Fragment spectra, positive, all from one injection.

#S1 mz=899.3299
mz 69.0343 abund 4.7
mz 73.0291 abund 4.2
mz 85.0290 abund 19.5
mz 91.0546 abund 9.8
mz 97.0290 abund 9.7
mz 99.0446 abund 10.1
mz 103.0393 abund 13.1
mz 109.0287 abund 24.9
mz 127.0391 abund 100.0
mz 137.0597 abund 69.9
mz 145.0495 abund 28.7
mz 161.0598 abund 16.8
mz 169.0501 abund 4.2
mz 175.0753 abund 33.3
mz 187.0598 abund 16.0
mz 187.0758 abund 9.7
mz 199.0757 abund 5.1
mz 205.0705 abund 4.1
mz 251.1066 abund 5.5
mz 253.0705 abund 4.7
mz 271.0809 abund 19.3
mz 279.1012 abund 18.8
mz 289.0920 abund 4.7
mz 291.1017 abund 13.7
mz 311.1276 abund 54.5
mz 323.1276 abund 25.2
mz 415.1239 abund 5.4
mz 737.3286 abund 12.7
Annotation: By mass alone: 145.0495 C6H9O4+, 127.0391 C6H7O3+, 109.0287 C6H5O2+, 103.0393 C4H7O3+, 99.0446 C5H7O2+, 97.0290 C5H5O2+, 91.0546 C7H7+, 85.0290 C4H5O2+. Retention 5.2 min.

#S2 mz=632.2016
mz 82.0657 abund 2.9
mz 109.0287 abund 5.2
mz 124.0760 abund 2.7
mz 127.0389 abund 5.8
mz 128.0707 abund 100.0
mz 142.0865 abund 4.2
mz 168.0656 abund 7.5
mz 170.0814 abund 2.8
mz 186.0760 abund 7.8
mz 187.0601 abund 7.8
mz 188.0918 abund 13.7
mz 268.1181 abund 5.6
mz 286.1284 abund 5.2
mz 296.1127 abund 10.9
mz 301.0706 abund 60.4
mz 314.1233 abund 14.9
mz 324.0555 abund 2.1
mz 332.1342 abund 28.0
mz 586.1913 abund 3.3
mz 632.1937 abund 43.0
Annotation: Candidate ion formulas, none certain: C23H38NO19+ 0.51. If C23H38NO19+: assigned ions: 332.1342 C14H22NO8+, 314.1233 C14H20NO7+, 301.0706 C16H13O6+, 296.1127 C14H18NO6+, 286.1284 C13H20NO6+, 268.1181 C13H18NO5+, 188.0918 C8H14NO4+, 187.0601 C8H11O5+, 186.0760 C8H12NO4+, 168.0656 C8H10NO3+, 142.0865 C7H12NO2+, 128.0707 C6H10NO2+, 127.0389 C6H7O3+, 109.0287 C6H5O2+. Retention 5.3 min.

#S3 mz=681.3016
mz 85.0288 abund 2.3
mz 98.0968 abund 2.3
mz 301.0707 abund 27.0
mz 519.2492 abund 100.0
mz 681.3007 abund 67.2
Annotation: Neutral losses: C6H10O5 to 519.2492. Candidate ion formulas, none certain: C36H45N2O11+ 0.13. Retention 5.3 min.

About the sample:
Species: Baptisia
MS platform: Orbitrap Fusion
Study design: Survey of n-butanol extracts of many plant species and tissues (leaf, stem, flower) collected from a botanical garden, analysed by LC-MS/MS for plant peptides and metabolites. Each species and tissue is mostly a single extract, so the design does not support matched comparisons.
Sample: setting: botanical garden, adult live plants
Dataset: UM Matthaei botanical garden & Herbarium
